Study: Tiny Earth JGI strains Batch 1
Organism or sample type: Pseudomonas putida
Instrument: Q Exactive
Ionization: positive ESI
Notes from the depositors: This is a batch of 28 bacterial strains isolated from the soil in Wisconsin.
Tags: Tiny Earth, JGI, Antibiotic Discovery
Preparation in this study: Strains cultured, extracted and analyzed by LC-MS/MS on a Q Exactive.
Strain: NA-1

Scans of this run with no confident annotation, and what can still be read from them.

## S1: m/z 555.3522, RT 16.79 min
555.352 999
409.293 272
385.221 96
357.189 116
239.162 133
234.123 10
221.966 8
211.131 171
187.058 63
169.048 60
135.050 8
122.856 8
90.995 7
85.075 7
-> Tentatively CCCCCCCCCC(CC(=O)O)OC(=O)CC(CCCCCCC)OC1OC(C)C(O)C(O)C1O or a related isomer (C28H52O9, [M+Na]+).
Candidates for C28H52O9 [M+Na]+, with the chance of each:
CCCCCCCCCC(CC(=O)O)OC(=O)CC(CCCCCCC)OC1OC(C)C(O)C(O)C1O, p=40%
CCCCCCCCCC(CC(=O)OC(CCCCCCC)CC(=O)O)OC1OC(C)C(O)C(O)C1O, p=15%
none of these, p=45%
Fragment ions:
m/z 169.048 C6H10NaO4+
m/z 187.058 C6H12NaO5+
m/z 211.131 C10H20NaO3+
m/z 239.162 C12H24NaO3+
m/z 357.189 C16H30NaO7+
m/z 385.221 C18H34NaO7+
m/z 409.293 C22H42NaO5+
m/z 555.352 C28H52NaO9+ precursor

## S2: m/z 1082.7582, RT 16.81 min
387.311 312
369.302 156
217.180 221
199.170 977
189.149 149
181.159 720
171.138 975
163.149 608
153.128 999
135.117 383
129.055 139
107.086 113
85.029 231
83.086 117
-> Tentatively CCCCCCCCCC(CC(=O)O)OC(=O)CC(CCCCCCC)OC1OC(C)C(O)C(O)C1O or a related isomer (C28H52O9, [2M+NH4]+). Another ion of the same compound would help confirm this.
Fragment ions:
m/z 83.086 C6H11+
m/z 85.029 C4H5O2+
m/z 107.086 C8H11+
m/z 129.055 C6H9O3+
m/z 135.117 C10H15+
m/z 153.128 C10H17O+
m/z 163.149 C12H19+
m/z 171.138 C10H19O2+
m/z 181.159 C12H21O+
m/z 189.149 C10H21O3+
m/z 199.170 C12H23O2+
m/z 217.180 C12H25O3+
m/z 369.302 C22H41O4+
m/z 387.311 C22H43O5+

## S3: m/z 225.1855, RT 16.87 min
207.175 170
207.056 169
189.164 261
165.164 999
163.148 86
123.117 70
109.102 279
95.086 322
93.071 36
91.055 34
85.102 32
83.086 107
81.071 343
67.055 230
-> Best ion formula, uncertain: C14H25O2+. This spectrum alone may not be enough to confirm it.
Fragment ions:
m/z 67.055 C5H7+
m/z 81.071 C6H9+
m/z 83.086 C6H11+
m/z 95.086 C7H11+
m/z 109.102 C8H13+
m/z 123.117 C9H15+
m/z 163.148 C12H19+ (C2H6O2 lost)
m/z 165.164 C12H21+ (C2H4O2 lost)
m/z 189.164 C14H21+ (2 H2O lost)
m/z 207.175 C14H23O+ (H2O lost)

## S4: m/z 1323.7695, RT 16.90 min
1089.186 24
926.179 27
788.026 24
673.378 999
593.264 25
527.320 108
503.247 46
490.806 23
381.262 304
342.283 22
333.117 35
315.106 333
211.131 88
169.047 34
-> The ion is C64H116NaO26+. Some main peaks are unassigned, so the spectrum may be mixed.

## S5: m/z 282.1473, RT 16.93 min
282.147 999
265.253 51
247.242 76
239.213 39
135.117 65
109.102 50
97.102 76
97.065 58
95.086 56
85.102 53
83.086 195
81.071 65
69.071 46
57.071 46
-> Fragments with one fitting formula: 135.117 C10H15+, 109.102 C8H13+, 97.102 C7H13+, 97.065 C6H9O+, 95.086 C7H11+, 85.102 C6H13+, 83.086 C6H11+, 81.071 C6H9+. Formula: undetermined. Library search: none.

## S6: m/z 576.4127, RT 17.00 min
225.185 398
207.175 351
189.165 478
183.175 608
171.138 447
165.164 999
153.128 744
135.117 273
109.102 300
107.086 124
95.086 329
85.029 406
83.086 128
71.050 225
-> C30H58NO9+; most likely C30H54O9 as [M+NH4]+. No structure assigned. Class: Fatty Acyls.
Candidates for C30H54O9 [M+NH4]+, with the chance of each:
CCCCCCC=CCCCC(CC(=O)OC(CCCCCCC)CC(=O)O)OC1OC(C)C(O)C(O)C1O, p=14%
none of these, p=86%
Fragment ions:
m/z 71.050 C4H7O+
m/z 83.086 C6H11+
m/z 85.029 C4H5O2+
m/z 95.086 C7H11+
m/z 107.086 C8H11+
m/z 109.102 C8H13+
m/z 135.117 C10H15+
m/z 153.128 C10H17O+
m/z 165.164 C12H21+
m/z 171.138 C10H19O2+
m/z 183.175 C12H23O+
m/z 189.165 C14H21+
m/z 207.175 C14H23O+
m/z 225.185 C14H25O2+

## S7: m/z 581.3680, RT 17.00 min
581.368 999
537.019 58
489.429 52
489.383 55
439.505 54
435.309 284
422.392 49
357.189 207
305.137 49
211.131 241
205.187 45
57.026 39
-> Best ion formula, uncertain: C30H54NaO9+.
Candidates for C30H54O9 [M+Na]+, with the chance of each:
CCCCCCC=CCCCC(CC(=O)OC(CCCCCCC)CC(=O)O)OC1OC(C)C(O)C(O)C1O, p=13%
none of these, p=87%
Fragment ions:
m/z 211.131 C10H20NaO3+
m/z 305.137 C15H22NaO5+
m/z 357.189 C16H30NaO7+
m/z 435.309 C24H44NaO5+
m/z 581.368 C30H54NaO9+ precursor

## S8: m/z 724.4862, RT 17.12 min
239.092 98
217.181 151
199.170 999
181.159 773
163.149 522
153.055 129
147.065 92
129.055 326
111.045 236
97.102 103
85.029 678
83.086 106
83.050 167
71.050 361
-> Tentatively CCCCCCCCCC(CC(=O)O)OC(=O)CC(CCCCCCCCC)OC1OC(C)C(O)C(O)C1OC1OC(C)C(O)C(O)C1O or a related isomer (C36H66O13, [M+NH4]+).
Candidates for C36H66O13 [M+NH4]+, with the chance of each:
CCCCCCCCCC(CC(=O)O)OC(=O)CC(CCCCCCCCC)OC1OC(C)C(O)C(O)C1OC1OC(C)C(O)C(O)C1O, p=23%
none of these, p=77%
Fragment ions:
m/z 71.050 C4H7O+
m/z 83.050 C5H7O+
m/z 83.086 C6H11+
m/z 85.029 C4H5O2+
m/z 97.102 C7H13+
m/z 111.045 C6H7O2+
m/z 129.055 C6H9O3+
m/z 147.065 C6H11O4+
m/z 153.055 C8H9O3+
m/z 163.149 C12H19+
m/z 181.159 C12H21O+
m/z 199.170 C12H23O2+
m/z 217.181 C12H25O3+
m/z 239.092 C12H15O5+

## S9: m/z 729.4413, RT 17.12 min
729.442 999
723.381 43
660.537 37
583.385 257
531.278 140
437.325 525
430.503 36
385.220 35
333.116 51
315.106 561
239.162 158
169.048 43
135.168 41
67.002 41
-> C36H66NaO13+; most likely C36H66O13 as [M+Na]+. No structure assigned.
Candidates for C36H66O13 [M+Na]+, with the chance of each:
CCCCCCCCCC(CC(=O)O)OC(=O)CC(CCCCCCCCC)OC1OC(C)C(O)C(O)C1OC1OC(C)C(O)C(O)C1O, p=48%
none of these, p=52%
Fragment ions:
m/z 67.002 H3O4+
m/z 169.048 C6H10NaO4+
m/z 239.162 C12H24NaO3+
m/z 315.106 C12H20NaO8+
m/z 385.220 C18H34NaO7+
m/z 437.325 C24H46NaO5+
m/z 583.385 C30H56NaO9+
m/z 729.442 C36H66NaO13+ precursor

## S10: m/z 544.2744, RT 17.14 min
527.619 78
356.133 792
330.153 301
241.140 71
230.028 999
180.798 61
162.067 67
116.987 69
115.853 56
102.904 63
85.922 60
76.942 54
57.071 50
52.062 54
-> Best ion formula, uncertain: C30H42NO6S+.
Candidates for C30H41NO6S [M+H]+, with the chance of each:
Sagopilone, C=CCC1C(=O)C(C)(C)C(O)CC(=O)OC(c2ccc3sc(C)nc3c2)CC2OC2(C)CCCC(C)C1O, p=36%
none of these, p=64%
Fragment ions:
m/z 57.071 C4H9+
m/z 230.028 C12H8NO2S+
m/z 330.153 C19H24NO2S+
m/z 356.133 C20H22NO3S+

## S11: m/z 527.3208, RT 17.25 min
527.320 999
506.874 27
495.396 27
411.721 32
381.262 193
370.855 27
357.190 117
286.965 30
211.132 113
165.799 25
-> [M+Na]+ of C26H48O9; probably Rha-C10-C10, CCCCCCCC(CC(=O)O)OC(=O)CC(CCCCCCC)OC1OC(C)C(O)C(O)C1O or a near isomer. Class: Fatty Acyls.
Candidates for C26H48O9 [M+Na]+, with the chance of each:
Rha-C10-C10, CCCCCCCC(CC(=O)O)OC(=O)CC(CCCCCCC)OC1OC(C)C(O)C(O)C1O, p=31%
CCCCCCCCC(OC(=O)CC(CCCCCCC)OC1OC(C)C(O)C(O)C1O)C(=O)O, p=4%
none of these, p=65%
Fragment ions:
m/z 211.132 C10H20NaO3+
m/z 357.190 C16H30NaO7+
m/z 381.262 C20H38NaO5+
m/z 527.320 C26H48NaO9+ precursor

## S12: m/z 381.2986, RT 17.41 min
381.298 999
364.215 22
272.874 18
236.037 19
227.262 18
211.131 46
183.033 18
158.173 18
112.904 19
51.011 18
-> The ion is C21H42NaO4+. Another ion of the same compound would help confirm this.

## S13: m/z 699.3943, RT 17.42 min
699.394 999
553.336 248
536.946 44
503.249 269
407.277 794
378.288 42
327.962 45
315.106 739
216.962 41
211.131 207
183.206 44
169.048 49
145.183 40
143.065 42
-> C34H60NaO13+; most likely C34H60O13 as [M+Na]+. No structure assigned.
Candidates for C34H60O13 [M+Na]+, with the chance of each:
CCCCCCCC=CC(CC(=O)O)OC(=O)CC(CCCCCCC)OC1OC(C)C(O)C(O)C1OC1OC(C)C(O)C(O)C1O (in silico), p=12%
none of these, p=88%
Fragment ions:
m/z 169.048 C6H10NaO4+
m/z 211.131 C10H20NaO3+
m/z 315.106 C12H20NaO8+
m/z 407.277 C22H40NaO5+
m/z 503.249 C22H40NaO11+
m/z 553.336 C28H50NaO9+
m/z 699.394 C34H60NaO13+ precursor

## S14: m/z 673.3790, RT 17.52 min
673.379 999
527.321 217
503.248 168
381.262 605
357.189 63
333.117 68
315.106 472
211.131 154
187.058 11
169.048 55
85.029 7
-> Tentatively Rha-Rha-C10-C10, CCCCCCCC(CC(=O)O)OC(=O)CC(CCCCCCC)OC1OC(C)C(O)C(O)C1OC1OC(C)C(O)C(O)C1O or a related isomer (C32H58O13, [M+Na]+).
Candidates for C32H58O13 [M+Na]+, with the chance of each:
Rha-Rha-C10-C10, CCCCCCCC(CC(=O)O)OC(=O)CC(CCCCCCC)OC1OC(C)C(O)C(O)C1OC1OC(C)C(O)C(O)C1O, p=66%
CCCCCCCC(CC(=O)O)OC(=O)CC(CCCCCCC)OC1OC(C)C(O)C(OC2OC(C)C(O)C(O)C2O)C1O, p=6%
CCCCCCCC(CC(=O)O)OC(=O)CC(CCCCCCC)OC1(OC2OC(C)C(O)C(O)C2O)COC(C)C(O)C1O, p=5%
CCCCCC(C)C(CC(=O)O)OC(=O)CC(OC1OC(C)C(O)C(O)C1OC1OC(C)C(O)C(O)C1O)C(C)CCCCC, p=4%
none of these, p=19%
Fragment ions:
m/z 169.048 C6H10NaO4+
m/z 211.131 C10H20NaO3+
m/z 315.106 C12H20NaO8+
m/z 333.117 C12H22NaO9+
m/z 357.189 C16H30NaO7+
m/z 381.262 C20H38NaO5+
m/z 503.248 C22H40NaO11+
m/z 527.321 C26H48NaO9+
m/z 673.379 C32H58NaO13+ precursor

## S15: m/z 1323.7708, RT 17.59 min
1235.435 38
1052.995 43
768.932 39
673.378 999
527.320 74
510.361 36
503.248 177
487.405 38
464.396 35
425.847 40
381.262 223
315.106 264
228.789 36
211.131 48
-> The ion is C64H116NaO26+. Some main peaks are unassigned, so the spectrum may be mixed.
